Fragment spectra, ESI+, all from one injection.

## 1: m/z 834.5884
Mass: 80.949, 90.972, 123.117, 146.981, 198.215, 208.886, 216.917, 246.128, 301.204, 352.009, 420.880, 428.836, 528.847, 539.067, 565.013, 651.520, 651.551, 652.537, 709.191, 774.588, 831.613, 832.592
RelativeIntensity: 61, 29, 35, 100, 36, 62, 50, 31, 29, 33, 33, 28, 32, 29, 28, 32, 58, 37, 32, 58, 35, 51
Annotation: Best ion formula, uncertain: C48H83NO8P+. The selected precursor is its M+2 isotope peak. RT 442 s.

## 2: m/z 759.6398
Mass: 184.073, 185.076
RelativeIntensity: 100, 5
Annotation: Lipid SM 38:1;O2 (C43H87N2O6P, [M+H]+); chains and positions are not fixed. A better scan would help confirm this. (p = 0.91). RT 317 s.

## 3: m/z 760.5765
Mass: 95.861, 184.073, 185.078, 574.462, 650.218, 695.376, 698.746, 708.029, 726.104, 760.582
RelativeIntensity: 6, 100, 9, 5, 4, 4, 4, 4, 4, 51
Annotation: Tentatively the lipid PC 34:1 (C42H82NO8P, [M+H]+). A better scan would help confirm this. (p = 0.68). RT 256 s.

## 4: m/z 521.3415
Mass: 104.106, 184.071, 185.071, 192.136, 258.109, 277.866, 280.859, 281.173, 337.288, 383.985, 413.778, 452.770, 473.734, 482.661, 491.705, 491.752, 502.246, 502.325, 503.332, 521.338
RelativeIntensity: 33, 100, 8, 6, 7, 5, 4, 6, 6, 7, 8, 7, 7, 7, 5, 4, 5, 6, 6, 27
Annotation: Tentatively the lipid LPC 18:2 (C26H50NO7P, [M+H]+). The selected precursor is its M+1 isotope peak. (p = 0.61). RT 256 s.

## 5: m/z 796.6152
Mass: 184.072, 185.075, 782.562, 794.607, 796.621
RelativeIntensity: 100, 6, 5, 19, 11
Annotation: Tentatively the lipid PC O-38:5 (C46H84NO7P, [M+H]+). The selected precursor is its M+2 isotope peak. (p = 0.54). RT 305 s.

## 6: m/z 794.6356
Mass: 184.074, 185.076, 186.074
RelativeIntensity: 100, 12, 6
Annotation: Best ion formula, uncertain: C47H89NO6P+. Another ion of the same compound would help confirm this. (p = 0.74). RT 337 s.

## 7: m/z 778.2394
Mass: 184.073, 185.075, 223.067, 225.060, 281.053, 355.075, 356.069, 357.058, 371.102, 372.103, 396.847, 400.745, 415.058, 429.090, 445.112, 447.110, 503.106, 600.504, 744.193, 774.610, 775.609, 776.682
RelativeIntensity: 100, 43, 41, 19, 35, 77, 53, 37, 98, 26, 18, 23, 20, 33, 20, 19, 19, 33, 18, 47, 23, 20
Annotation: Not annotated. RT 386 s.

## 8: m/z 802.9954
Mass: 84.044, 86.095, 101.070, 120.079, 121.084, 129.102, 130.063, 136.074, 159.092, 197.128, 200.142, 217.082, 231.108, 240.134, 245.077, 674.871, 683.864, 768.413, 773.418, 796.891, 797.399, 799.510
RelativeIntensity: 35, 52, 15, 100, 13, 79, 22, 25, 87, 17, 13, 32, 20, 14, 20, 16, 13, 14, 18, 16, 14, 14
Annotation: Small ions: 101.070 C4H9N2O+, 86.095 C5H12N+. Often a marker: 86.095 (leucine or isoleucine immonium); isomers are possible. RT 213 s.

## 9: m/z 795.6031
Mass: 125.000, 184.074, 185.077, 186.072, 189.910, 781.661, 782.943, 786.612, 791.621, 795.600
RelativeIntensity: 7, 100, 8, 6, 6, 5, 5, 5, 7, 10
annotation: C2H6O4P+, -, -, -, -, -, -, -, -, precursor
Annotation: Tentatively the lipid SM 40:5;O3 (C45H83N2O7P, [M+H]+). (p = 0.58). RT 298 s.

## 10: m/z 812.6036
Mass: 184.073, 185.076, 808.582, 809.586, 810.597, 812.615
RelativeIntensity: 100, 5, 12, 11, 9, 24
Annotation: Likely the lipid PC 38:4 (C46H84NO8P, [M+H]+). The selected precursor is its M+2 isotope peak. (p = 0.74). RT 360 s.

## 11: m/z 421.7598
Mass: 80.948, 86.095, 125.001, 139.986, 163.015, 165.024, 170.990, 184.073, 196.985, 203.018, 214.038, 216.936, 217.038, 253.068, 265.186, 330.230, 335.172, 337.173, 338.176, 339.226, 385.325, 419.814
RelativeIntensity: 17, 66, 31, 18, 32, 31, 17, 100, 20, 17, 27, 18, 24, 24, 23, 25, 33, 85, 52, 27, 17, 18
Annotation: Small ions: 86.095 C5H12N+. RT 292 s.

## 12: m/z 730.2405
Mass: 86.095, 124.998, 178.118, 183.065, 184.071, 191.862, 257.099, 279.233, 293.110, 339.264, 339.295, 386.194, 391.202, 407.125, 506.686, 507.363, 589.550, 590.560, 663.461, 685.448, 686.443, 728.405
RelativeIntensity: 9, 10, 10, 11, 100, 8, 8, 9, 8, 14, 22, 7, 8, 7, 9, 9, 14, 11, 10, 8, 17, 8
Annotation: Small ions: 86.095 C5H12N+. RT 363 s.

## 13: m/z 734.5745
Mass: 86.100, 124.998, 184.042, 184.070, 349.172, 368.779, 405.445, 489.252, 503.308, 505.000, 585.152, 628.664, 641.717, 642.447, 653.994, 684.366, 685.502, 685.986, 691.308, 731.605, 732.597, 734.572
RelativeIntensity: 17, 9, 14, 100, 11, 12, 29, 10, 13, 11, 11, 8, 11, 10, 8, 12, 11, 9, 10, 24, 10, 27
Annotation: Best ion formula, uncertain: C40H81NO8P+. RT 273 s.

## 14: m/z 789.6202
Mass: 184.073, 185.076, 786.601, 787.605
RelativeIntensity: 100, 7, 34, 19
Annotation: Tentatively the lipid PC 36:1 (C44H86NO8P, [M+H]+). The selected precursor is its M+1 isotope peak. (p = 0.68). RT 360 s.

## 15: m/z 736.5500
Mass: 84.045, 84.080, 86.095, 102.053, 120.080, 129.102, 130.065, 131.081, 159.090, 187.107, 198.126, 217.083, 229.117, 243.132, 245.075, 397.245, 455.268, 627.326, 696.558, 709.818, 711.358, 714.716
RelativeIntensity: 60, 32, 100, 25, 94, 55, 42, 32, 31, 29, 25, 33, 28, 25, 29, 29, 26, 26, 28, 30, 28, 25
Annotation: Small ions: 130.065 C9H8N+, 102.053 C4H8NO2+, 86.095 C5H12N+, 84.080 C5H10N+, 84.045 C4H6NO+. Often a marker: 130.065 (indole methylene), 86.095 (leucine or isoleucine immonium), 84.080 (lysine or pipecolate immonium); isomers are possible. RT 214 s.

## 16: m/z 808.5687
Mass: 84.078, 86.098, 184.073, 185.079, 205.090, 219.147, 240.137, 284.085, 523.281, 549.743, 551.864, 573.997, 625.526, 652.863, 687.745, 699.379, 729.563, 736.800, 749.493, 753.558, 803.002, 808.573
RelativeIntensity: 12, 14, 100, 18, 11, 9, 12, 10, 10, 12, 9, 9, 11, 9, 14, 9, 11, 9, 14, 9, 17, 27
annotation: -, -, -, -, -, -, -, -, -, -, -, -, C38H74O4P+, -, -, -, -, -, C39H74O11P+ loss of C3H9N, C40H82O10P+ loss of C2HNO, -, precursor
Annotation: Best ion formula, uncertain: C42H83NO11P+. Class: Glycerophospholipids. (p = 0.76). RT 264 s.
Possible structures (probability): CCCCCCCCCCCCCCCC(=O)OCC(COP(=O)([O-])OCC[N+](C)(C)C)OC(=O)CCCCCCCC1OOC(CCCCCCCC)O1 as [M+H]+, p=0.39; CCCCCCCCCCCCCCCC(=O)OCC(COP(=O)(O)OCC[N+](C)(C)C)OC(=O)CCCCCCCC1OOOC1CCCCCCCC as [M]+, p=0.12; none of these, p=0.49

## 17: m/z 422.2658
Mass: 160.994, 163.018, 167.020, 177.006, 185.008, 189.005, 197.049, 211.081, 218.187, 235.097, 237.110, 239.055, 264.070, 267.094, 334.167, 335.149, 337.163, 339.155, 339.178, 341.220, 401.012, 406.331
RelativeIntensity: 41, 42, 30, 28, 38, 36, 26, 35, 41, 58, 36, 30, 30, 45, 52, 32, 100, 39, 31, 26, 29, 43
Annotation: Ranked ion formulas (unconfirmed): C20H41NO6P+ (70% of fragment height). RT 306 s.

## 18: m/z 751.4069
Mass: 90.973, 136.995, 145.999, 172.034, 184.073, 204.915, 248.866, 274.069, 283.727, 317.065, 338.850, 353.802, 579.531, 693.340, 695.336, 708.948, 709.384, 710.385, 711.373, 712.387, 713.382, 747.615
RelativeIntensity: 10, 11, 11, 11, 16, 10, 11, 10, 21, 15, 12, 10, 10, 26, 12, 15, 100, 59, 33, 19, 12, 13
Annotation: Mass differences fit C4H8 to 695.336. RT 443 s.

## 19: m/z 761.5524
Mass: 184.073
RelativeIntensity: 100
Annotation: Tentatively the lipid SM 39:7;O2 (C44H77N2O6P, [M+H]+). (p = 0.53). RT 369 s.

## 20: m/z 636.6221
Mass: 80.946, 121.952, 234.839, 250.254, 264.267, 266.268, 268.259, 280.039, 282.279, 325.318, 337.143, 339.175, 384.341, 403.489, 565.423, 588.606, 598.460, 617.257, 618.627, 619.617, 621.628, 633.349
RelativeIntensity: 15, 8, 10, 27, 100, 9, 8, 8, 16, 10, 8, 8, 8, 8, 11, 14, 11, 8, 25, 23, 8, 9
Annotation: Ranked ion formulas (unconfirmed): C41H82NO3+ (38% of fragment height). RT 388 s.

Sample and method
Species: Homo sapiens
Acquired on: maXis
Study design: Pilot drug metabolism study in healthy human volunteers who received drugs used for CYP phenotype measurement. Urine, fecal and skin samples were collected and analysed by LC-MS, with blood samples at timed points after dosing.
Data set: DrugMetabolism
Keywords: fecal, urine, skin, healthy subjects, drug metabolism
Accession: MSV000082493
